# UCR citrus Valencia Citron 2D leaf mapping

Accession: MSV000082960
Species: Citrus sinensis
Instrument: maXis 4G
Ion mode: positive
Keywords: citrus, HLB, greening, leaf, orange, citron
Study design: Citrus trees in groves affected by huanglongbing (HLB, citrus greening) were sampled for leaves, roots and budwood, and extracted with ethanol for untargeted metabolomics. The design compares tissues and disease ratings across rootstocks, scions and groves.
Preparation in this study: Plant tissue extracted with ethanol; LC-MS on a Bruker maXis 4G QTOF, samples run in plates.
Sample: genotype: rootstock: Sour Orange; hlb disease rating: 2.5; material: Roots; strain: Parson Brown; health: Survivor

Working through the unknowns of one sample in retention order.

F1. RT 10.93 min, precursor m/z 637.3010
INTENSE: 637.301 [precursor]
MODERATE: 559.268 [C35H35N4O3+ (C2H6O3 lost)] / 560.272 / 587.266 / 619.291 [C37H39N4O5+ (H2O lost)] / 620.286
FAINT: 408.216 / 421.236 / 433.224 [C30H29N2O+] / 459.217 / 461.191 / 462.210 / 463.216 / 472.222 / 473.225 / 476.214 / 486.208 / 499.211 / 500.207 / 503.220 / 503.247 [C30H35N2O5+] / 504.248 / 518.240 [C33H32N3O3+] / 531.237 [C33H31N4O3+] / 549.280 [C34H37N4O3+ (C3H4O3 lost)] / 561.272 / 588.270 / 591.296 [C36H39N4O4+ (CH2O2 lost)]
What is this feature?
Tentative composition C37H41N4O6+. A better scan would help confirm this. Confidence 0.83.
Possible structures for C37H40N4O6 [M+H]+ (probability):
0.07 C=CC12C=C(C)C(O)(C=C3N=C(C=C4N=C(C=c5cc(C)c([nH]5)=C1)C(C)=C4C(=CCC=O)CC(=O)OC)C(CCC(=O)OC)=C3C)N2
0.05 C=CC12C=C(C=CCC=O)C(O)(C=C3N=C(C=C4N=C(C=c5cc(C)c([nH]5)=C1)C(C)=C4CCC(=O)OC)C(CCC(=O)OC)=C3C)N2
0.88 not listed

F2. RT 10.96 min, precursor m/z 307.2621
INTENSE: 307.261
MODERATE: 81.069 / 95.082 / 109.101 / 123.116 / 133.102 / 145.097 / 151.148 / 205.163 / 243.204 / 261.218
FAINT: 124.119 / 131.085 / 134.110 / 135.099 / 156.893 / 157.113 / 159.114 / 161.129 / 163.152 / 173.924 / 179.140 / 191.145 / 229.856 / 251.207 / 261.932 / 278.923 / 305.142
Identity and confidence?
Likely the lipid FA 18:3 ethyl ester (C20H34O2, [M+H]+).

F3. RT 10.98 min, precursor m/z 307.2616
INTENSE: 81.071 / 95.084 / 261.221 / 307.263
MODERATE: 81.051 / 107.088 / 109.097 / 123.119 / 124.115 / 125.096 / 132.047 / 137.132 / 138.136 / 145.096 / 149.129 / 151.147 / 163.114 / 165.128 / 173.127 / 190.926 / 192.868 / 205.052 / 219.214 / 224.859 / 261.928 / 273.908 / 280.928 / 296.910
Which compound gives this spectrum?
Ion formula C20H35O2+; adduct and structure open.

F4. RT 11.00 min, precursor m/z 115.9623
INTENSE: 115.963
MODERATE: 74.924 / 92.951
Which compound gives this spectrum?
Reads as inorganic or metal-containing ion. Confidence 0.80.

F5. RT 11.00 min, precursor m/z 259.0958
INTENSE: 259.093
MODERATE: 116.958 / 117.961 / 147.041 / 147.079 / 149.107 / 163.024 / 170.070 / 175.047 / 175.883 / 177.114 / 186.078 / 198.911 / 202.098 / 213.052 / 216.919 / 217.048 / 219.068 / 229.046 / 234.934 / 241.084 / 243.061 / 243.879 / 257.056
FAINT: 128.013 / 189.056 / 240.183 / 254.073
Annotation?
Tentative composition C15H15O4+.

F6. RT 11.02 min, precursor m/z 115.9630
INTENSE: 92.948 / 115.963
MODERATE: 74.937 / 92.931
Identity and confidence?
Reads as inorganic or metal-containing ion. A better scan would help confirm this. Confidence 0.78.

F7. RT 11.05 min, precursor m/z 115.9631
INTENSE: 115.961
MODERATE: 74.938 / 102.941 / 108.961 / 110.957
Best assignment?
Reads as inorganic or metal-containing ion. Confidence 0.80.

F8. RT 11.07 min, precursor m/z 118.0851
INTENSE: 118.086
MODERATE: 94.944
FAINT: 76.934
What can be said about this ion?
Ion formula C5H12NO2+; adduct and structure open. A better scan would help confirm this.

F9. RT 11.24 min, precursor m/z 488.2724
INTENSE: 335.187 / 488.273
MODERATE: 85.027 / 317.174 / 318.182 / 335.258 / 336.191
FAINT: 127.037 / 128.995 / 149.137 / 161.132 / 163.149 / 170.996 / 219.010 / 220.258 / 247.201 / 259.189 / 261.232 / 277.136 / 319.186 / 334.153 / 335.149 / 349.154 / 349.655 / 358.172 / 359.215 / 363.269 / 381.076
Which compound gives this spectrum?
Fragments with one fitting formula: 161.132 C12H17+, 149.137 C5H17N4O+. No confident formula. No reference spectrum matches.

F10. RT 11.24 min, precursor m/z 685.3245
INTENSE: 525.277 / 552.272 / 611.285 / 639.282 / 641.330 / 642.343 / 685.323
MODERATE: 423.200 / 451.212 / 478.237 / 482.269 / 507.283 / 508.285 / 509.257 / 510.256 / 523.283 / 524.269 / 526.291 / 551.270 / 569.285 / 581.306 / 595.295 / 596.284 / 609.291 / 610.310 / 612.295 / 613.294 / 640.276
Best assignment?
Losses from the precursor: CO2 to 641.330, C2H6O to 639.282. No confident formula. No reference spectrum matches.

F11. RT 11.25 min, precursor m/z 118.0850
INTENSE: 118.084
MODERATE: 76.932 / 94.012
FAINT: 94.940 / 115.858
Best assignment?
Tentative composition C5H12NO2+.

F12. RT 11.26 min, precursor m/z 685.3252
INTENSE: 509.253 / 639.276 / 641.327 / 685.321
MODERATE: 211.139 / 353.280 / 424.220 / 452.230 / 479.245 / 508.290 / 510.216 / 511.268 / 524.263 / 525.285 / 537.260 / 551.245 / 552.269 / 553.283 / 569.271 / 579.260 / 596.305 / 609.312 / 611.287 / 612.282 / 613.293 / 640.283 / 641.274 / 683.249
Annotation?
Losses from the precursor: C2H6O to 639.276, C5H8O4 to 553.283. No confident formula. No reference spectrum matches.

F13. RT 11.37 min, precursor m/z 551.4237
INTENSE: 119.084 [C9H11+] / 121.099 / 133.101 [C10H13+] / 135.114 [C10H15+] / 145.098 / 157.099 [C12H13+] / 159.116 [C12H15+] / 173.130 [C13H17+] / 175.147 [C13H19+] / 551.423 [precursor]
MODERATE: 93.069 [C7H9+] / 95.086 [C7H11+] / 109.098 / 160.120 / 161.132 [C12H17+] / 171.118 / 185.126 / 187.145 [C14H19+] / 189.165 / 199.145 [C15H19+] / 201.162 [C15H21+] / 209.132 [C16H17+] / 219.165 / 226.167 / 259.203 [C18H27O+] / 267.205 / 319.243 / 459.355 [C33H47O+ (C7H8 lost)]
What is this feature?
Tentative composition C40H55O+. Confidence 0.69.
Possible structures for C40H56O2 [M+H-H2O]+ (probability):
0.30 Lutein, CC(C=CC=C(C)C=CC1=C(C)CC(O)CC1(C)C)=CC=CC=C(C)C=CC=C(C)C=CC1C(C)=CC(O)CC1(C)C
0.70 not listed

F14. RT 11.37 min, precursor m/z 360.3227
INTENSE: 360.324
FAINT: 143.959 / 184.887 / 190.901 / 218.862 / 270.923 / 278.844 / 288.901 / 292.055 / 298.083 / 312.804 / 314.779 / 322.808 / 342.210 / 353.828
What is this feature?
Ion formula C22H43NNaO+; adduct and structure open. Another ion of the same compound would help confirm this.

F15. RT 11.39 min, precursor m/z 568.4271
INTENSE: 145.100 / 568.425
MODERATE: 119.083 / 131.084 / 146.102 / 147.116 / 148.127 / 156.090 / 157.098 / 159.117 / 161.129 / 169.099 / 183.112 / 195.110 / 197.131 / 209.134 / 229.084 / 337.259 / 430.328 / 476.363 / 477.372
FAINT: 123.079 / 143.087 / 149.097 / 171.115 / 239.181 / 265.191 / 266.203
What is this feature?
Fragments with one fitting formula: 147.116 C11H15+, 145.100 C11H13+. No confident formula. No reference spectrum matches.

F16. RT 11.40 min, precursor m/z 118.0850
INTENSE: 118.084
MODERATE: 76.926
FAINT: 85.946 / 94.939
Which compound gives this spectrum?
Ion formula C5H12NO2+; adduct and structure open. A better scan would help confirm this.

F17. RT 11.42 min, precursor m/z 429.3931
INTENSE: 109.100 [C8H13+] / 427.355
MODERATE: 95.088 / 127.116 / 128.115 / 158.961 / 177.040 / 209.137 / 216.031 / 222.924 / 362.779 / 365.774 / 370.342 / 387.228 / 393.369 [C26H49O2+ (2 H2O lost)] / 394.360 / 411.367 / 411.403
FAINT: 188.900 / 194.991 / 252.940 / 267.250 / 267.271 / 346.761 / 347.838 / 392.372 / 393.289 / 412.295
Which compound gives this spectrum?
Tentative composition C26H53O4+. Confidence 0.60.

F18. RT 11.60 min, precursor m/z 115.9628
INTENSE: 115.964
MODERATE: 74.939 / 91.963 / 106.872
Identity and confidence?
Reads as inorganic or metal-containing ion. A better scan would help confirm this. Confidence 0.77.

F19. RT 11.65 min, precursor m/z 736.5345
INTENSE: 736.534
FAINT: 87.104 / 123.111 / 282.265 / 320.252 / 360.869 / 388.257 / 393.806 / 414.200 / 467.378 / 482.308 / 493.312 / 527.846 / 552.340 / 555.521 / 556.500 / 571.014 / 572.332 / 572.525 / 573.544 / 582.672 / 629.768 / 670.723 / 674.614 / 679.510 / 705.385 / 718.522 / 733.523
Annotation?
Ion formula C40H75NNaO9+; adduct and structure open. Another ion of the same compound would help confirm this.
